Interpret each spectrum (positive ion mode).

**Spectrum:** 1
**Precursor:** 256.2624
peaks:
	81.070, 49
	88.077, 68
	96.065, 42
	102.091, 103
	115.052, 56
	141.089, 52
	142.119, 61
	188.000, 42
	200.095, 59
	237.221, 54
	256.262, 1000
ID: Best ion formula, uncertain: C16H34NO+. Observed at 6.9 min.

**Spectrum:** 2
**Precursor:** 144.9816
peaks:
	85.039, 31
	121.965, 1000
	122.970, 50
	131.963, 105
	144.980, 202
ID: Likely inorganic or metal-containing ion. Observed at 7.0 min.

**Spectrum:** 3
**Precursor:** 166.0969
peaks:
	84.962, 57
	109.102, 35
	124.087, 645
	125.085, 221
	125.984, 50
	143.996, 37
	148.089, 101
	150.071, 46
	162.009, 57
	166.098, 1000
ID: Ion C8H12N3O+, likely [M+H]+ of C8H11N3O; structure open. A better scan would help confirm this. Observed at 7.0 min.
Peak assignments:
  124.087 C6H10N3+ (C2H2O lost)
  166.098 C8H12N3O+ (precursor)
Chance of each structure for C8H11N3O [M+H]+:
  N-(4,6-dimethylpyrimidin-2-yl)acetamide, CC(=O)Nc1nc(C)cc(C)n1 0.27
  not listed 0.73

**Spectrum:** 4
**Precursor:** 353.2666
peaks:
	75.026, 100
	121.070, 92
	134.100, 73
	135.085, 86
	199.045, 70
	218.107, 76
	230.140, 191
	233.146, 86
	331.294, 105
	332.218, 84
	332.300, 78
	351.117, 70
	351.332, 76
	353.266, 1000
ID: Best ion formula, uncertain: C21H37O4+. A better scan would help confirm this. Observed at 7.0 min.

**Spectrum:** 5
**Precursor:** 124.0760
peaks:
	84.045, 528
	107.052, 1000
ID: Best ion formula, uncertain: C7H10NO+. May be an in-source fragment. Observed at 7.1 min.

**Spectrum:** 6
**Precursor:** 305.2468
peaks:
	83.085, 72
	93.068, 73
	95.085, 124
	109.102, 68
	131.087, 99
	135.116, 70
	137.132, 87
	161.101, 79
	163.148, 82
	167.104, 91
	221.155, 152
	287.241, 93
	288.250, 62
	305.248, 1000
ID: Ion formula C20H33O2+; adduct and structure open. Observed at 7.1 min.

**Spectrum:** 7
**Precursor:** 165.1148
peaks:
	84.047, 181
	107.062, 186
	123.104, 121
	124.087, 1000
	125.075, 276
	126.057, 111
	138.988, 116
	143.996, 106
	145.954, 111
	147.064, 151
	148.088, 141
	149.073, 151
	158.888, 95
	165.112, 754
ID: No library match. Formula candidates: C8H13N4+ 0.55. If C8H13N4+: assigned ions: 148.088 C8H10N3+, 124.087 C6H10N3+, 107.062 C6H7N2+. Precursor loses NH3 to 148.088. Observed at 7.1 min.

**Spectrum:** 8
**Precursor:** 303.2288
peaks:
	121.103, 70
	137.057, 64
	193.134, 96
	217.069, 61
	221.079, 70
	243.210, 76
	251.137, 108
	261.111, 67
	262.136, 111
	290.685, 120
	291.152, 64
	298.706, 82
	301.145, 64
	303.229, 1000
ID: Best ion formula, uncertain: C18H32NaO2+. A better scan would help confirm this. Observed at 7.2 min.

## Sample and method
Species: Homo sapiens
MS platform: impact
Extract: ethanol-water (9:1)
Clinical group: healthy
Method: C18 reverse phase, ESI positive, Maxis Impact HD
Material: feces
Time: day 12
Study: Malawi Legume Study
